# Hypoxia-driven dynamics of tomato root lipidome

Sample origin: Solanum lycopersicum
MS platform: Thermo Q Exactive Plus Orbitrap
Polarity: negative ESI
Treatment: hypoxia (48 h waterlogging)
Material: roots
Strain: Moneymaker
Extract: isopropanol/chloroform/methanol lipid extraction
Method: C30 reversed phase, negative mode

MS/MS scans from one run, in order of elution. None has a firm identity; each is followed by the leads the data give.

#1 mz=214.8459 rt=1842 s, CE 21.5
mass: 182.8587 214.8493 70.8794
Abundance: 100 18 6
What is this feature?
Reads as inorganic or metal-containing ion. A better scan would help confirm this. The spectrum may be mixed.

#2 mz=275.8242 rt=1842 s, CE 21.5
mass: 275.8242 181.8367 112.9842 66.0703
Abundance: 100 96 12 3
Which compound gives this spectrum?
Reads as inorganic or metal-containing ion. A better scan would help confirm this.

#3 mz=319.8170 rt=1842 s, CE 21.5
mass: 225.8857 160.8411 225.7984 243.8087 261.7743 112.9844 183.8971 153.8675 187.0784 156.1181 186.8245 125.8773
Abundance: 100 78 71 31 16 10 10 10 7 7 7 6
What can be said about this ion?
Reads as inorganic or metal-containing ion.

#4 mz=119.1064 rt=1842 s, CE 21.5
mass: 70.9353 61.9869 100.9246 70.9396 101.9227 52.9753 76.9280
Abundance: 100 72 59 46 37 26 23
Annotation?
Reads as inorganic or metal-containing ion. The spectrum may be mixed.

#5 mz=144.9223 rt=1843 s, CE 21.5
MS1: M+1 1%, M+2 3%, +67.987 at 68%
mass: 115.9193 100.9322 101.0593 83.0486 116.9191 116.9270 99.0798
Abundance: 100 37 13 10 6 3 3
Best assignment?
Reads as inorganic or metal-containing ion.

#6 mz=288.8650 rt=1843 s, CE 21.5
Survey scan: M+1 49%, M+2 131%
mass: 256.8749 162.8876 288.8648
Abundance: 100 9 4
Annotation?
Reads as inorganic or metal-containing ion.

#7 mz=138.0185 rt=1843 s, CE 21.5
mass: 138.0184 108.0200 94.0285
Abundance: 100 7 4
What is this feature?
Reads as inorganic or metal-containing ion. A better scan would help confirm this.

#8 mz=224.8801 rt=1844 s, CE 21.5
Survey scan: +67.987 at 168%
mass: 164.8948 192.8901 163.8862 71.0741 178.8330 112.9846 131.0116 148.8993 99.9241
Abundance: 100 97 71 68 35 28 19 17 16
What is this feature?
Reads as inorganic or metal-containing ion.

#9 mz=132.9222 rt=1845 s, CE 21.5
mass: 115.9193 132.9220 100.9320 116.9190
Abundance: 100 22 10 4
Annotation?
Reads as inorganic or metal-containing ion. A better scan would help confirm this.

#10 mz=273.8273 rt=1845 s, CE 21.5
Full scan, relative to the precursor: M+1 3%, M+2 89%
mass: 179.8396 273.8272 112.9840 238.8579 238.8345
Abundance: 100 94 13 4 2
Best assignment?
Reads as inorganic or metal-containing ion. A better scan would help confirm this.

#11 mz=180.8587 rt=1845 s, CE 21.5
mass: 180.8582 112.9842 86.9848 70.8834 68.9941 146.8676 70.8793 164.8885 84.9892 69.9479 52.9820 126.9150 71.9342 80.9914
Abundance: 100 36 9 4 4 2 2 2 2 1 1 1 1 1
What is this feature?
Reads as inorganic or metal-containing ion. The spectrum may be mixed.

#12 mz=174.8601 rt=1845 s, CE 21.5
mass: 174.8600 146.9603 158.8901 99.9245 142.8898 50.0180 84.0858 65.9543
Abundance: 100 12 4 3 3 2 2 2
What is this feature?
Reads as inorganic or metal-containing ion. A better scan would help confirm this.

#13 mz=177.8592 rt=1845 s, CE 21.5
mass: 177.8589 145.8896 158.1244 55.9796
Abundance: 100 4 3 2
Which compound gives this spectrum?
Reads as inorganic or metal-containing ion. A better scan would help confirm this.

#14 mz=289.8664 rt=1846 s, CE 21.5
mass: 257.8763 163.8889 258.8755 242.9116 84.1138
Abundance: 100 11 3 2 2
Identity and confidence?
Reads as inorganic or metal-containing ion. A better scan would help confirm this.

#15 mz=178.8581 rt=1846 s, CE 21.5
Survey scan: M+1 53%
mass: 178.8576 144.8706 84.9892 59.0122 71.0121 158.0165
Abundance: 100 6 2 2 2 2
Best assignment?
Reads as inorganic or metal-containing ion. A better scan would help confirm this.

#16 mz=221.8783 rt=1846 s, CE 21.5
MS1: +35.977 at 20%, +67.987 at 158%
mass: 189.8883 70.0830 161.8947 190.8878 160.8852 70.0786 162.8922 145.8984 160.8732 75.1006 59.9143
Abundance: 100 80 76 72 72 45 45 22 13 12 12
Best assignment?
Reads as inorganic or metal-containing ion.
